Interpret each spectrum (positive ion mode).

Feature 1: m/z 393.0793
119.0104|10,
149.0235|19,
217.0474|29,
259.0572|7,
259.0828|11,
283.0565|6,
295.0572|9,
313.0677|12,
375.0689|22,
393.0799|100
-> Best ion formula, uncertain: C16H18NaO10+. (p = 0.57). RT = 2.8 min.
Assigned peaks: 119.0104 C5H4NaO2+; 149.0235 C8H5O3+; 217.0474 C10H10NaO4+; 259.0572 C12H12NaO5+; 283.0565 C14H12NaO5+; 313.0677 C15H14NaO6+ (loss of CH4O4); 375.0689 C16H16NaO9+ (loss of H2O); 393.0799 precursor
Structure candidates for C16H18O10 [M+Na]+, most likely first: 0.15 CCOC(=O)c1ccccc1C(=O)OC1OC(C(=O)O)C(O)C(O)C1O; 0.85 none of these

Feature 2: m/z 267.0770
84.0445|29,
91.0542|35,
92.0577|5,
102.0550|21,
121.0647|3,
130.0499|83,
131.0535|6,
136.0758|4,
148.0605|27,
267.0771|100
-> By mass alone: 130.0499 C5H8NO3+, 102.0550 C4H8NO2+, 91.0542 C7H7+, 84.0445 C4H6NO+. Candidate ion formulas, none certain: C15H11N2O3+ (score 0.22, explains 66%). RT = 2.3 min

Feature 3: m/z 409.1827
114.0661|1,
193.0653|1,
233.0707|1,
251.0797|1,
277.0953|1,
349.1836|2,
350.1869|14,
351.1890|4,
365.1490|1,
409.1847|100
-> Best ion formula, uncertain: C16H34KO9+. This ion alone may not settle the call. RT = 2.4 min

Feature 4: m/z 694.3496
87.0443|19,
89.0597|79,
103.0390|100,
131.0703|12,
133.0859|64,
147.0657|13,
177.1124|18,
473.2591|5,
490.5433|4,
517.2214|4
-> By mass alone: 133.0859 C6H13O3+, 131.0703 C6H11O3+, 103.0390 C4H7O3+, 89.0597 C4H9O2+, 87.0443 C4H7O2+. Candidate ion formulas, none certain: C39H53NO8P+ (score 0.11, explains 88%). RT = 2.7 min

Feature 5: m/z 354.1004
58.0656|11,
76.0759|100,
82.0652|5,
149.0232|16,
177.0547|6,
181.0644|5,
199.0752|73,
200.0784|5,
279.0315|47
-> Candidate ion formulas, none certain: C16H20NO6S+ (score 0.65, explains 88%). If right, neutral C16H19NO6S, [M+H]+. Under C16H20NO6S+: assigned ions: 279.0315 C13H11O5S+, 199.0752 C13H11O2+, 181.0644 C13H9O+, 177.0547 C10H9O3+, 149.0232 C8H5O3+, 82.0652 C5H8N+, 76.0759 C3H10NO+, 58.0656 C3H8N+. RT = 3.1 min

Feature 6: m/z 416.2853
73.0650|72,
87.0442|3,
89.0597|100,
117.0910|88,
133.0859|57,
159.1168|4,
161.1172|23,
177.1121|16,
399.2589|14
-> Likely 3,6,9,12,15,18,21,24-octaoxahexacosan-1-ol, CCOCCOCCOCCOCCOCCOCCOCCOCCO (C18H38O9, [M+NH4]+). (p = 0.74). RT = 3.1 min.
Assigned peaks: 73.0650 C4H9O+; 89.0597 C4H9O2+; 117.0910 C6H13O2+; 133.0859 C6H13O3+; 161.1172 C8H17O3+; 177.1121 C8H17O4+; 399.2589 C18H39O9+ (loss of NH3)
Structure candidates for C18H38O9 [M+NH4]+, most likely first: 0.74 3,6,9,12,15,18,21,24-octaoxahexacosan-1-ol, CCOCCOCCOCCOCCOCCOCCOCCOCCO; 0.26 none of these

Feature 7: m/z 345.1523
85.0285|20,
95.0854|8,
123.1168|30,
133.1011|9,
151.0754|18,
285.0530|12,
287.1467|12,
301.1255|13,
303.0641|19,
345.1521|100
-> By mass alone: 133.1011 C10H13+, 123.1168 C9H15+, 95.0854 C7H11+, 85.0285 C4H5O2+. RT = 3.0 min

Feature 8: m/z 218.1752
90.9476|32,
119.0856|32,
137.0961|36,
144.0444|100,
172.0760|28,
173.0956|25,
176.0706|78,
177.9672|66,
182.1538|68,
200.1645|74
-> Best ion formula, uncertain: C11H24NO3+. Much of the strong signal is not assigned to this ion. RT = 2.3 min

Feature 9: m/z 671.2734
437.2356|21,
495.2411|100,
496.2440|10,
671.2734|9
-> Ion C26H48NaO18+, likely [M+Na]+ of C26H48O18; structure open. Class: Organooxygen compounds. This ion alone may not settle the call. (p = 0.89). RT = 2.7 min.
Assigned peaks: 437.2356 C18H38NaO10+; 495.2411 C20H40NaO12+; 671.2734 precursor

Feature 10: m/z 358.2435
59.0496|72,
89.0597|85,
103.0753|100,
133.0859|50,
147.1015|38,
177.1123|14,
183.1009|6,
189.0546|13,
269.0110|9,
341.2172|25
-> Likely COCCOCCOCCOCCOCCOCCOCCO (C15H32O8, [M+NH4]+). (p = 0.74). RT = 2.6 min.
Assigned peaks: 59.0496 C3H7O+; 89.0597 C4H9O2+; 103.0753 C5H11O2+; 133.0859 C6H13O3+; 147.1015 C7H15O3+; 177.1123 C8H17O4+; 183.1009 C10H15O3+; 341.2172 C15H33O8+ (loss of NH3)
Structure candidates for C15H32O8 [M+NH4]+, most likely first: 0.74 COCCOCCOCCOCCOCCOCCOCCO; 0.26 none of these

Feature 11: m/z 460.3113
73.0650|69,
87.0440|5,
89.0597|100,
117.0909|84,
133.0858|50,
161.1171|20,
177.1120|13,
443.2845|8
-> Likely PEG-10EO, CCOCCOCCOCCOCCOCCOCCOCCOCCOCCO (C20H42O10, [M+NH4]+). Class: Organooxygen compounds. (p = 0.74). RT = 3.2 min.
Assigned peaks: 73.0650 C4H9O+; 87.0440 C4H7O2+; 89.0597 C4H9O2+; 117.0909 C6H13O2+; 133.0858 C6H13O3+; 161.1171 C8H17O3+; 177.1120 C8H17O4+; 443.2845 C20H43O10+ (loss of NH3)
Structure candidates for C20H42O10 [M+NH4]+, most likely first: 0.74 PEG-10EO, CCOCCOCCOCCOCCOCCOCCOCCOCCOCCO; 0.26 none of these

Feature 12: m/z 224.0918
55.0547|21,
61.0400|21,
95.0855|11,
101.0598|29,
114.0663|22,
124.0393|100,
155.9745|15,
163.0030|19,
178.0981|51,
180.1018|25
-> Best ion formula, uncertain: C11H14NO4+. (p = 0.83). RT = 2.4 min.
Assigned peaks: 55.0547 C4H7+; 95.0855 C7H11+; 101.0598 C5H9O2+; 124.0393 C6H6NO2+; 180.1018 C10H14NO2+ (loss of CO2)

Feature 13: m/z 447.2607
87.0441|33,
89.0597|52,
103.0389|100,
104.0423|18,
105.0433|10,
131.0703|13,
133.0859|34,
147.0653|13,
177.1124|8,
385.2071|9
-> By mass alone: 133.0859 C6H13O3+, 131.0703 C6H11O3+, 103.0389 C4H7O3+, 89.0597 C4H9O2+, 87.0441 C4H7O2+. RT = 2.5 min

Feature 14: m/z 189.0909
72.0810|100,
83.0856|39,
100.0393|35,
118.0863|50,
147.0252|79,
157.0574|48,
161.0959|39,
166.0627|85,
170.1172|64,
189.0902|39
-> Mass differences fit CO to 161.0959. By mass alone: 83.0856 C6H11+, 72.0810 C4H10N+. RT = 2.6 min

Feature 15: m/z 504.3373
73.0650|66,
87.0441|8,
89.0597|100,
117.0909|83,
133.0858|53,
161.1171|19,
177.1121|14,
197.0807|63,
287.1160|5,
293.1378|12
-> Tentatively CCOCCOCCOCCOCCOCCOCCOCCOCCOCCOCCO (C22H46O11, [M+NH4]+). Class: Organooxygen compounds. (p = 0.59). RT = 3.3 min.
Assigned peaks: 73.0650 C4H9O+; 87.0441 C4H7O2+; 89.0597 C4H9O2+; 117.0909 C6H13O2+; 133.0858 C6H13O3+; 161.1171 C8H17O3+; 177.1121 C8H17O4+; 197.0807 C10H13O4+
Structure candidates for C22H46O11 [M+NH4]+, most likely first: 0.59 CCOCCOCCOCCOCCOCCOCCOCCOCCOCCOCCO; 0.41 none of these

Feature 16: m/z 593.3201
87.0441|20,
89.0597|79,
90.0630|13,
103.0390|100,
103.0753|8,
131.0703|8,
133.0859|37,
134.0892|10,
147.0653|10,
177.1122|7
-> By mass alone: 133.0859 C6H13O3+, 131.0703 C6H11O3+, 103.0753 C5H11O2+, 103.0390 C4H7O3+, 89.0597 C4H9O2+, 87.0441 C4H7O2+. RT = 3.0 min

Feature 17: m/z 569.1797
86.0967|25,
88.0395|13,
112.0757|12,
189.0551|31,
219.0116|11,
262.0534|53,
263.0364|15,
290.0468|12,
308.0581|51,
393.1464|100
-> Best ion formula, uncertain: C25H33N2O11S+. (p = 0.62). RT = 3.3 min.
Assigned peaks: 86.0967 C5H12N+; 88.0395 C3H6NO2+; 112.0757 C6H10NO+; 189.0551 C11H9O3+; 219.0116 C11H7O3S+; 262.0534 C13H12NO3S+; 290.0468 C14H12NO4S+; 308.0581 C14H14NO5S+; 393.1464 C19H25N2O5S+

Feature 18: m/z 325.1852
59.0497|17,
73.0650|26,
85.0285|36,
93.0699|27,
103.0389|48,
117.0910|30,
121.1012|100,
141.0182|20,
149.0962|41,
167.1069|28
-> Candidate ion formulas, none certain: C14H29O8+ (score 0.86, explains 97%). If right, neutral C14H28O8, [M+H]+. Under C14H29O8+: assigned ions: 167.1069 C10H15O2+, 149.0962 C10H13O+, 141.0182 C6H5O4+, 121.1012 C9H13+, 117.0910 C6H13O2+, 103.0389 C4H7O3+, 93.0699 C7H9+, 85.0285 C4H5O2+, 73.0650 C4H9O+, 59.0497 C3H7O+. RT = 2.8 min

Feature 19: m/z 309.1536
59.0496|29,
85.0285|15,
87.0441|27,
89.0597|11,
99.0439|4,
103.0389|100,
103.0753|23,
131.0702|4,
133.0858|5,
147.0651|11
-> Best ion formula, uncertain: C13H25O8+. (p = 0.79). RT = 2.3 min.
Assigned peaks: 59.0496 C3H7O+; 85.0285 C4H5O2+; 87.0441 C4H7O2+; 89.0597 C4H9O2+; 99.0439 C5H7O2+; 103.0389 C4H7O3+; 103.0753 C5H11O2+; 131.0702 C6H11O3+; 133.0858 C6H13O3+; 147.0651 C6H11O4+

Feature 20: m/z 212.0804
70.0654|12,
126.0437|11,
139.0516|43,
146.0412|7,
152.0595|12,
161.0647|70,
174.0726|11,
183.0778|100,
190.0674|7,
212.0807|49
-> Mass differences fit C2H4O2 to 152.0595. By mass alone: 70.0654 C4H8N+. RT = 2.4 min

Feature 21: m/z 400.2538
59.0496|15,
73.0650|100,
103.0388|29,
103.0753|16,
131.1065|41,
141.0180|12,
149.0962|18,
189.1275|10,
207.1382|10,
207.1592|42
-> Ion C17H38NO9+, likely [M+NH4]+ of C17H34O9; structure open. This scan alone may not settle the call. (p = 0.89). RT = 2.7 min.
Assigned peaks: 59.0496 C3H7O+; 73.0650 C4H9O+; 103.0388 C4H7O3+; 103.0753 C5H11O2+; 131.1065 C7H15O2+; 141.0180 C6H5O4+; 149.0962 C10H13O+; 189.1275 C13H17O+; 207.1382 C13H19O2+; 207.1592 C10H23O4+
Structure candidates for C17H34O9 [M+NH4]+, most likely first: 0.19 CCOC(=O)CCOCCOCCOCCOCCOCCOCCO; 0.04 OCCOCCOCCOCCOCCOCCOCC1COCCO1 (in silico); 0.77 none of these

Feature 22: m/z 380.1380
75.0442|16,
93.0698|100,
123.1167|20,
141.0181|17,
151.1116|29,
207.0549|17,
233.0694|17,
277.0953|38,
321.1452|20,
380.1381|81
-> By mass alone: 151.1116 C10H15O+, 123.1167 C9H15+, 93.0698 C7H9+, 75.0442 C3H7O2+. RT = 2.2 min

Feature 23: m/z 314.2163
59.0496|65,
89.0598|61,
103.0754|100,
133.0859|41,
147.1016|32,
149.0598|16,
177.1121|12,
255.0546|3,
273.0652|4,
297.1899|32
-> Likely hexaethylene glycol monomethyl ether, COCCOCCOCCOCCOCCOCCO (C13H28O7, [M+NH4]+). (p = 0.78). RT = 2.4 min.
Assigned peaks: 59.0496 C3H7O+; 89.0598 C4H9O2+; 103.0754 C5H11O2+; 133.0859 C6H13O3+; 147.1016 C7H15O3+; 149.0598 C9H9O2+; 297.1899 C13H29O7+ (loss of NH3)
Structure candidates for C13H28O7 [M+NH4]+, most likely first: 0.78 hexaethylene glycol monomethyl ether, COCCOCCOCCOCCOCCOCCO; 0.22 none of these

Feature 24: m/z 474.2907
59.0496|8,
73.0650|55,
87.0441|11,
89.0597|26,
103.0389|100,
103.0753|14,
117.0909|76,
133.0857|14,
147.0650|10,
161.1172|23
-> Best ion formula, uncertain: C20H44NO11+. This spectrum alone may not be enough to confirm it. (p = 0.54). RT = 3.2 min.
Assigned peaks: 59.0496 C3H7O+; 73.0650 C4H9O+; 87.0441 C4H7O2+; 89.0597 C4H9O2+; 103.0389 C4H7O3+; 103.0753 C5H11O2+; 117.0909 C6H13O2+; 133.0857 C6H13O3+; 147.0650 C6H11O4+; 161.1172 C8H17O3+

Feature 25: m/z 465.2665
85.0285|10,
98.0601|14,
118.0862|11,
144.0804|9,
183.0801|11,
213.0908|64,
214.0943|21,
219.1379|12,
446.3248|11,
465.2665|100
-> Tentatively PEG-10EO, CCOCCOCCOCCOCCOCCOCCOCCOCCOCCO (C20H42O10, [M+Na]+). This ion alone may not settle the call. (p = 0.69). RT = 3.2 min.
Assigned peaks: 85.0285 C4H5O2+; 183.0801 C13H11O+; 213.0908 C14H13O2+; 219.1379 C14H19O2+; 465.2665 precursor

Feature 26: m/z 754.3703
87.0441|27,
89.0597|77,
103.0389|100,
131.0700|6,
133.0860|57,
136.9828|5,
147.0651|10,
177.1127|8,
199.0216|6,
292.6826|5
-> By mass alone: 133.0860 C6H13O3+, 103.0389 C4H7O3+, 89.0597 C4H9O2+, 87.0441 C4H7O2+. RT = 2.9 min

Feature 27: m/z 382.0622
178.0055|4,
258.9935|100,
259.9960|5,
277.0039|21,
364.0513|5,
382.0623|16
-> Ion C16H17ClN3O4S+, likely [M+H]+ of C16H16ClN3O4S; structure open. (p = 0.78). RT = 3.3 min.
Assigned peaks: 178.0055 C9H5ClNO+; 258.9935 C9H8ClN2O3S+; 277.0039 C9H10ClN2O4S+; 364.0513 C16H15ClN3O3S+ (loss of H2O); 382.0623 precursor
Structure candidates for C16H16ClN3O4S [M+H]+, most likely first: 0.03 Cc1ccc(O)c(N2C(=O)c3cc(S(N)(=O)=O)c(Cl)cc3NC2C)c1 (in silico); 0.03 Cc1cccc(O)c1N1C(=O)c2cc(S(N)(=O)=O)c(Cl)cc2NC1C (in silico); 0.03 CC1Nc2cc(Cl)c(S(N)(=O)=O)cc2C(=O)N1c1ccccc1CO (in silico); 0.03 Cc1cc(N2C(=O)c3cc(S(N)(=O)=O)c(Cl)cc3NC2C)ccc1O (in silico); 0.88 none of these

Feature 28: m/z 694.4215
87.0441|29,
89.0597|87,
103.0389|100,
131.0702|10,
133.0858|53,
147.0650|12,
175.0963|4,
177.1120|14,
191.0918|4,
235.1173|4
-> Ion C30H64NO16+, likely [M+NH4]+ of C30H60O16; structure open. (p = 0.78). RT = 3.2 min.
Assigned peaks: 87.0441 C4H7O2+; 89.0597 C4H9O2+; 103.0389 C4H7O3+; 131.0702 C6H11O3+; 133.0858 C6H13O3+; 147.0650 C6H11O4+; 175.0963 C8H15O4+; 177.1120 C8H17O4+; 235.1173 C10H19O6+

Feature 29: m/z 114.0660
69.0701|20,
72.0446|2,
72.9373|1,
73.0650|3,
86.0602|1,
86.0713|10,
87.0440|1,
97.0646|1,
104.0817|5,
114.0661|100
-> Best ion formula, uncertain: C4H8N3O+. This spectrum alone may not be enough to confirm it. RT = 3.1 min

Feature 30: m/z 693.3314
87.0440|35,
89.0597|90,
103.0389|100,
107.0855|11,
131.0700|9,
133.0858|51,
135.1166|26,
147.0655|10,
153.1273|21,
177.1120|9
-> Best ion formula, uncertain: C32H53O16+. This scan alone may not settle the call. (p = 0.78). RT = 3.2 min.
Assigned peaks: 87.0440 C4H7O2+; 89.0597 C4H9O2+; 103.0389 C4H7O3+; 107.0855 C8H11+; 131.0700 C6H11O3+; 133.0858 C6H13O3+; 135.1166 C10H15+; 147.0655 C6H11O4+; 153.1273 C10H17O+; 177.1120 C8H17O4+

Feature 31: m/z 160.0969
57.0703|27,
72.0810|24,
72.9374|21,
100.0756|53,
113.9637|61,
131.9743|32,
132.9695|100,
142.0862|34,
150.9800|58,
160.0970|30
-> Ion C7H14NO3+, likely [M+H]+ of C7H13NO3; structure open. Much of the strong signal is not assigned to this ion. RT = 2.3 min

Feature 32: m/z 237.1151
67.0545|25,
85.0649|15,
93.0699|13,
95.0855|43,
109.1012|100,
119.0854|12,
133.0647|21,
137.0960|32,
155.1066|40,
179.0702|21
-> Ion C10H21O4S+, likely [M+H]+ of C10H20O4S; structure open. (p = 0.89). RT = 3.0 min.
Assigned peaks: 67.0545 C5H7+; 85.0649 C5H9O+; 93.0699 C7H9+; 95.0855 C7H11+; 109.1012 C8H13+; 119.0854 C9H11+; 133.0647 C9H9O+; 137.0960 C9H13O+; 155.1066 C9H15O2+ (loss of CH6O2S)
Structure candidates for C10H20O4S [M+H]+, most likely first: 0.07 C[S+]([O-])CCCCCCC(O)CC(=O)O (in silico); 0.04 C[S+]([O-])CCCCCC(O)CCC(=O)O (in silico); 0.89 none of these

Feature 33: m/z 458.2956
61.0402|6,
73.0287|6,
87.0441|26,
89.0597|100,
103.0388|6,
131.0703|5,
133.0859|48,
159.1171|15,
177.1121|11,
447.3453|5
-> Ion C20H44NO10+, likely [M+NH4]+ of C20H40O10; structure open. Class: Organooxygen compounds. (p = 0.89). RT = 3.4 min.
Assigned peaks: 73.0287 C3H5O2+; 87.0441 C4H7O2+; 89.0597 C4H9O2+; 103.0388 C4H7O3+; 131.0703 C6H11O3+; 133.0859 C6H13O3+; 159.1171 C12H15+; 177.1121 C8H17O4+
Structure candidates, most likely first: 0.15 1,4,7,10,13,16,19,22,25,28-decaoxacyclotriacontane, C1COCCOCCOCCOCCOCCOCCOCCOCCOCCO1 as [M+NH4]+; 0.11 NCCOCCOCCOCCOCCOCCOCCOCCOCCOCCO as [M+H]+; 0.08 C=COCCOCCOCCOCCOCCOCCOCCOCCOCCO as [M+NH4]+ (in silico); 0.66 none of these

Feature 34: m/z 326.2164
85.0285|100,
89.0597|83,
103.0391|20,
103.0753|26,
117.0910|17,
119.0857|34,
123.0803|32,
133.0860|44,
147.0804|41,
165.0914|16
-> Candidate ion formulas, none certain: C14H32NO7+ (score 0.73, explains 94%). Under C14H32NO7+: peaks explained: 165.0914 C10H13O2+, 147.0804 C10H11O+, 133.0860 C6H13O3+, 123.0803 C8H11O+, 119.0857 C9H11+, 117.0910 C6H13O2+, 103.0753 C5H11O2+, 103.0391 C4H7O3+, 89.0597 C4H9O2+, 85.0285 C4H5O2+. RT = 2.6 min

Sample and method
Sample origin: Homo sapiens
Acquired on: Q Exactive
Method: C18 RP-UHPLC, positive mode, Q Exactive
Material: urine
Project: IIN - Seed Urine Data
Tags: Urine, Diabetes, Human
MassIVE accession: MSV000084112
